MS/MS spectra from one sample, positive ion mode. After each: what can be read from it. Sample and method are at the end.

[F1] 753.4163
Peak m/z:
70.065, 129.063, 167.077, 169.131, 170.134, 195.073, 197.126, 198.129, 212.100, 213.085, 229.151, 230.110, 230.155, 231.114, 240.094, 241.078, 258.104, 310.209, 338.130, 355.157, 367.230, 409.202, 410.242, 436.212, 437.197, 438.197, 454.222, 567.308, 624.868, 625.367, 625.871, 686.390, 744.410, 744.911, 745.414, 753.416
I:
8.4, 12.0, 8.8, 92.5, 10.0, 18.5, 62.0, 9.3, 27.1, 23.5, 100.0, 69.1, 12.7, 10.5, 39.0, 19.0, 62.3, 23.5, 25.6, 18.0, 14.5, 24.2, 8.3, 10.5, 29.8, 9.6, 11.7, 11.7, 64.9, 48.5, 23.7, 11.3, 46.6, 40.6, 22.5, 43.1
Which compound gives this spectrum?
By mass alone: 70.065 C4H8N+. Retention 4.5 min.

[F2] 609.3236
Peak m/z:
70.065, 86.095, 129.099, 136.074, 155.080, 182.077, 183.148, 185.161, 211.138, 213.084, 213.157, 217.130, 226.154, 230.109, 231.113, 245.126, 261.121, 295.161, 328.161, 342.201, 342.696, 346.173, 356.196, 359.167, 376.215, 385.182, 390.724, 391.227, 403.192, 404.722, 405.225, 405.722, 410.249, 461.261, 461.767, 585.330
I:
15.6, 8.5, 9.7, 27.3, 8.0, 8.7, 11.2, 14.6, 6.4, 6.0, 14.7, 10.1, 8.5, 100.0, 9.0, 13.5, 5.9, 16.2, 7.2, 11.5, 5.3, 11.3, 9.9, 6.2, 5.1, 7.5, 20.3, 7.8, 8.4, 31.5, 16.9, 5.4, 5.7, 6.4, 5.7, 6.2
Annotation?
By mass alone: 86.095 C5H12N+, 70.065 C4H8N+. Commonly read as 70.065 (proline immonium), though other structures fit. Retention 4.5 min.

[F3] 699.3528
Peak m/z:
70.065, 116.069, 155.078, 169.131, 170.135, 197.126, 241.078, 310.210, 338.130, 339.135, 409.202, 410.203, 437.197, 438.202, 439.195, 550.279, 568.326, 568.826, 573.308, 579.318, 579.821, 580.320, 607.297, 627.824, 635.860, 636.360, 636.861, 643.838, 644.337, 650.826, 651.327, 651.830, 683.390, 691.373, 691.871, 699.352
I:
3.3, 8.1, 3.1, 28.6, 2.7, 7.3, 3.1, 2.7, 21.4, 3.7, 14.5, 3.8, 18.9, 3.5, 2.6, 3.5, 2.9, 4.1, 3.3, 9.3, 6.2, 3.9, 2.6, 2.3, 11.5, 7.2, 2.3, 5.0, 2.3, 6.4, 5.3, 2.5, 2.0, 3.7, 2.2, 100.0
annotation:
C4H8N+, -, C5H12N2NaO2+, C7H18N2NaO+, -, C8H18N2NaO2+, -, -, -, -, -, -, -, -, -, -, -, -, -, -, -, -, -, -, -, -, -, -, C32H51N3NaO7S+ (CHN3 lost), -, C32H48N6NaO5S+ (CH4O2 lost), -, -, -, -, C33H52N6NaO7S+ precursor
Annotation?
Tentative composition C33H52N6NaO7S+. This ion alone may not settle the call. Confidence 0.56. Retention 4.5 min.

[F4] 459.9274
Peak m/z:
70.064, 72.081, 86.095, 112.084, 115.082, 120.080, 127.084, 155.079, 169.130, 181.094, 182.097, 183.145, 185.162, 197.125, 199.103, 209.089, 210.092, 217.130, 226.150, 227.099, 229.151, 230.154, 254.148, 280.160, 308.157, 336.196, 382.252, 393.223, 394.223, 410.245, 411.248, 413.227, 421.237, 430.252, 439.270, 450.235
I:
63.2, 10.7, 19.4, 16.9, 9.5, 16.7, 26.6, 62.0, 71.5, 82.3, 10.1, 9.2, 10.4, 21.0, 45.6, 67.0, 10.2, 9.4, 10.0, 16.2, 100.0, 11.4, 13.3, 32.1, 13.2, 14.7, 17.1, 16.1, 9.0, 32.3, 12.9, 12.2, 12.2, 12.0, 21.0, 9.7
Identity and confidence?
By mass alone: 72.081 C4H10N+, 70.064 C4H8N+. Commonly read as 70.064 (proline immonium), though other structures fit. Retention 4.5 min.

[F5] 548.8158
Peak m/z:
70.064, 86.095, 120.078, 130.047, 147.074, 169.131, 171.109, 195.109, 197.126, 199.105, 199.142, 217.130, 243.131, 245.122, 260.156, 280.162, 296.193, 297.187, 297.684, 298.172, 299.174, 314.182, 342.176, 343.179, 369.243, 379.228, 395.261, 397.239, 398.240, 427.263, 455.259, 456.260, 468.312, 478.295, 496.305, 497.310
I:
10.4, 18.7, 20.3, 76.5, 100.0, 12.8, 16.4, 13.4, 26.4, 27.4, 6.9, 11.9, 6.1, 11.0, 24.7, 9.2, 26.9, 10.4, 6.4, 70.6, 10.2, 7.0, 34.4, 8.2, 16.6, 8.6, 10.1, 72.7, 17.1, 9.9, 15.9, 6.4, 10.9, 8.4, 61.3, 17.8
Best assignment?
By mass alone: 86.095 C5H12N+, 70.064 C4H8N+. Commonly read as 86.095 (leucine or isoleucine immonium), though other structures fit. Retention 4.7 min.

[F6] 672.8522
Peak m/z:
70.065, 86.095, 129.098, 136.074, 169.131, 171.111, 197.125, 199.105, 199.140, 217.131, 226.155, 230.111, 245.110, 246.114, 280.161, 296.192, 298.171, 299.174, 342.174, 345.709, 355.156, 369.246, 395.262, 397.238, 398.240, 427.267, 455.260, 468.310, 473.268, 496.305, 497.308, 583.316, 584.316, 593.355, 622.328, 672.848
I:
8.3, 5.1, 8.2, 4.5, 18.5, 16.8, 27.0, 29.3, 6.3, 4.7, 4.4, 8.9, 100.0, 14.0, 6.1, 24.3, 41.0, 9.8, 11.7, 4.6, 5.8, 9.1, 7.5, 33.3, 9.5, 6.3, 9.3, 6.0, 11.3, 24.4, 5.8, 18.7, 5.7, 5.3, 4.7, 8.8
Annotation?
By mass alone: 86.095 C5H12N+, 70.065 C4H8N+. Retention 4.7 min.

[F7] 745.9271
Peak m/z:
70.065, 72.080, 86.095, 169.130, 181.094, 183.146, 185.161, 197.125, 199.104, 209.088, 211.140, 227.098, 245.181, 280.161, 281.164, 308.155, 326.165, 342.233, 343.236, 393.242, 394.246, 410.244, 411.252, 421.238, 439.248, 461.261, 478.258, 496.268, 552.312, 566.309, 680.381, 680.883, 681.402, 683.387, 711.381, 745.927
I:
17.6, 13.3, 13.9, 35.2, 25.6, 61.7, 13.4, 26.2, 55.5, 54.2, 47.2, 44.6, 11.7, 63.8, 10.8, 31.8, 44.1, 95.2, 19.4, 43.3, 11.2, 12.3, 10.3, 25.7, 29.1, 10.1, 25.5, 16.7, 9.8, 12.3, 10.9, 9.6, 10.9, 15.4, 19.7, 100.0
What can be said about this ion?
By mass alone: 86.095 C5H12N+, 72.080 C4H10N+, 70.065 C4H8N+. Commonly read as 70.065 (proline immonium), though other structures fit. Retention 4.8 min.

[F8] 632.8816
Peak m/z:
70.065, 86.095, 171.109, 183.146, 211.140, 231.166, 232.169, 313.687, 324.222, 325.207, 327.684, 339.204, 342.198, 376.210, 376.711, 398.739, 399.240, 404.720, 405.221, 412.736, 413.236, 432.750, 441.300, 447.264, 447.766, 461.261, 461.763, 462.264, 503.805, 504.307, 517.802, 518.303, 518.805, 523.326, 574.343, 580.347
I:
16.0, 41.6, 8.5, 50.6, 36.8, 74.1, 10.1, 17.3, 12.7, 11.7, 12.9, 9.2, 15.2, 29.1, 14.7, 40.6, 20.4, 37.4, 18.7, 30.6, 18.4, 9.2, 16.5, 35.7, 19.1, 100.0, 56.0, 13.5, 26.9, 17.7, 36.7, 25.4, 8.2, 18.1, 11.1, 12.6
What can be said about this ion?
By mass alone: 86.095 C5H12N+, 70.065 C4H8N+. Commonly read as 86.095 (leucine or isoleucine immonium), 70.065 (proline immonium), though other structures fit. Retention 4.8 min.

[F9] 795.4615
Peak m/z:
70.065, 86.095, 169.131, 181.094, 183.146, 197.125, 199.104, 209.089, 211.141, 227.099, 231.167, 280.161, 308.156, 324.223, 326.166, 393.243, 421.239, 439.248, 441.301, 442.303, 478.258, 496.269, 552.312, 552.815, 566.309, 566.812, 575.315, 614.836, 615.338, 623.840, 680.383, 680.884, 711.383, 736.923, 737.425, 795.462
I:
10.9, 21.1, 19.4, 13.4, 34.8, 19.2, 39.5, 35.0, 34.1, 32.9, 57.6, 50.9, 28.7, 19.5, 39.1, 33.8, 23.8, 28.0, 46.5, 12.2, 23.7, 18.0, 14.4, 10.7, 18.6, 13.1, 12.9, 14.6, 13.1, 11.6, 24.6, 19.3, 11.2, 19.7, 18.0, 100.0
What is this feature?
By mass alone: 86.095 C5H12N+, 70.065 C4H8N+. Commonly read as 86.095 (leucine or isoleucine immonium), 70.065 (proline immonium), though other structures fit. Retention 4.9 min.

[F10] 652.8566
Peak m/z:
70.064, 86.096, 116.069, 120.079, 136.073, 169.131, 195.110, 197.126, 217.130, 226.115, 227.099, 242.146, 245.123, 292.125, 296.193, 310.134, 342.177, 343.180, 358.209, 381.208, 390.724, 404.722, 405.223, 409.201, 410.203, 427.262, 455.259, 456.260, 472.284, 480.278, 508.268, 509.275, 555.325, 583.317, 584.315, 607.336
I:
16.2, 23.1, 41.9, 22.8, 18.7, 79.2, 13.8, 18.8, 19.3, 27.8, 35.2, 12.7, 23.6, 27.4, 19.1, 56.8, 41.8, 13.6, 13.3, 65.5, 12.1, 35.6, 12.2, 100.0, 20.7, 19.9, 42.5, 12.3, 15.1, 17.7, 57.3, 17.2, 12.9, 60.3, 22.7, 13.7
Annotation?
By mass alone: 86.096 C5H12N+, 70.064 C4H8N+. Commonly read as 86.096 (leucine or isoleucine immonium), 70.064 (proline immonium), though other structures fit. Retention 5.0 min.

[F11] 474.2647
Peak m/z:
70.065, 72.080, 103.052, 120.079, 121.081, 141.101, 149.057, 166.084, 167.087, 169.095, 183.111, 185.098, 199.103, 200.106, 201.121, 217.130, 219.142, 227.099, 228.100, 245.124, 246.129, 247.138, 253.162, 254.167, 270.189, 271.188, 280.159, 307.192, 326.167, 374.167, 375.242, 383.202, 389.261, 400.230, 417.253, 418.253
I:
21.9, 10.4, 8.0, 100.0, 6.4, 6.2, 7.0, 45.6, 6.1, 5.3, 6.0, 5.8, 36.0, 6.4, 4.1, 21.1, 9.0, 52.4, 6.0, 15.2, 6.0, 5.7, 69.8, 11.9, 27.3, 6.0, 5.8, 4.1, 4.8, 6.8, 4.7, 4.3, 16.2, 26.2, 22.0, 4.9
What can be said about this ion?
By mass alone: 72.080 C4H10N+, 70.065 C4H8N+. Commonly read as 70.065 (proline immonium), though other structures fit. Retention 5.0 min.

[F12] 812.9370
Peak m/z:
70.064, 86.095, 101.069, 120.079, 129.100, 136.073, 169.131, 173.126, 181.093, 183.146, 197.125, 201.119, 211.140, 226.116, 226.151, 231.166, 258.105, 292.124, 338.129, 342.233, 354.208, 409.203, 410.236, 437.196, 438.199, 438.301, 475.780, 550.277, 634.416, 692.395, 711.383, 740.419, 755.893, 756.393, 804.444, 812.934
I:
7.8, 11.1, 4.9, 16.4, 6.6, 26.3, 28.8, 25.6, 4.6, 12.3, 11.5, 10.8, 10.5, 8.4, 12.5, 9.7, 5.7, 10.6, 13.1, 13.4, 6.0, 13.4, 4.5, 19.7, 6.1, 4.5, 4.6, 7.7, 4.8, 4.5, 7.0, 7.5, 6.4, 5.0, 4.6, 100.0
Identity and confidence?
By mass alone: 86.095 C5H12N+, 70.064 C4H8N+. Commonly read as 86.095 (leucine or isoleucine immonium), 70.064 (proline immonium), though other structures fit. Retention 5.1 min.

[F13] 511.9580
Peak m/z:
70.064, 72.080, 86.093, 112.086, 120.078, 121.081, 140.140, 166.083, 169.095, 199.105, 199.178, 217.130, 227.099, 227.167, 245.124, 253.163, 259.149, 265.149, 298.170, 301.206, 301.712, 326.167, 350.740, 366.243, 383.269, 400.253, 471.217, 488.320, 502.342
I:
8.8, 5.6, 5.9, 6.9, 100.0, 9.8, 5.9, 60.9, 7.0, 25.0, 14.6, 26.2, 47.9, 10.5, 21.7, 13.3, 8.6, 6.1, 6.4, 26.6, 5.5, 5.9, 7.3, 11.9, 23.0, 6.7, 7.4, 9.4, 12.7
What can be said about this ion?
By mass alone: 72.080 C4H10N+, 70.064 C4H8N+. Retention 5.1 min.

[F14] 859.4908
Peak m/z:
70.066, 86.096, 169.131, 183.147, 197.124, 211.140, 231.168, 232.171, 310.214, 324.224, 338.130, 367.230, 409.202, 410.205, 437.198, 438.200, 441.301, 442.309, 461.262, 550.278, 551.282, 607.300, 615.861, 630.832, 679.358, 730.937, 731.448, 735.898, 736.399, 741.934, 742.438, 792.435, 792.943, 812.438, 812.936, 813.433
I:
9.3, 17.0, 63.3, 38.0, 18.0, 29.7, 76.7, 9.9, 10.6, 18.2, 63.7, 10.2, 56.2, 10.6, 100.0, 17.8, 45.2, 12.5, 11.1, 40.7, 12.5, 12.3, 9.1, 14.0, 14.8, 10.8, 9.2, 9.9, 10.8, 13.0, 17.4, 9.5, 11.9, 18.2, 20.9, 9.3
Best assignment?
By mass alone: 86.096 C5H12N+, 70.066 C4H8N+. Commonly read as 86.096 (leucine or isoleucine immonium), though other structures fit. Retention 5.2 min.

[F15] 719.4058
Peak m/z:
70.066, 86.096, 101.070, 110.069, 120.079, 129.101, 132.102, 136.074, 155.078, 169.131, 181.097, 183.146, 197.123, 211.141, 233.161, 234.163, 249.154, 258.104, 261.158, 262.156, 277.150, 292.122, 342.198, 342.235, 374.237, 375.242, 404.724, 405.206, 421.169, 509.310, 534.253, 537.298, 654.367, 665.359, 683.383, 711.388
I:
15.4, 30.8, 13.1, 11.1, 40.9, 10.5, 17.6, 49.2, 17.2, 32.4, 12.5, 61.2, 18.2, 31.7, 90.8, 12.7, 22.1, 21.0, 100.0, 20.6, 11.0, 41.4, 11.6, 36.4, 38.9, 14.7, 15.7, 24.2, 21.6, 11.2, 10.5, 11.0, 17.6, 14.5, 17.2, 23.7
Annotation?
Losses from the precursor: 2 H2O to 683.383. By mass alone: 132.102 C6H14NO2+, 101.070 C4H9N2O+, 86.096 C5H12N+. Commonly read as 86.096 (leucine or isoleucine immonium), though other structures fit. Retention 5.2 min.

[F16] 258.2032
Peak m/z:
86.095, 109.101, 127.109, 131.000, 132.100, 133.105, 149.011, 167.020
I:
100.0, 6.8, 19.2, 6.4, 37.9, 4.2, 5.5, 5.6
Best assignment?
No confident match or formula. Retention 6.0 min.

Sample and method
Source given for the study: food metagenome
Mass spectrometer: maXis
Material: food and beverage
Extract: ethanol
Method: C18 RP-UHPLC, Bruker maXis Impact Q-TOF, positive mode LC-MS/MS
Project: Global Foodomics dataset 3500
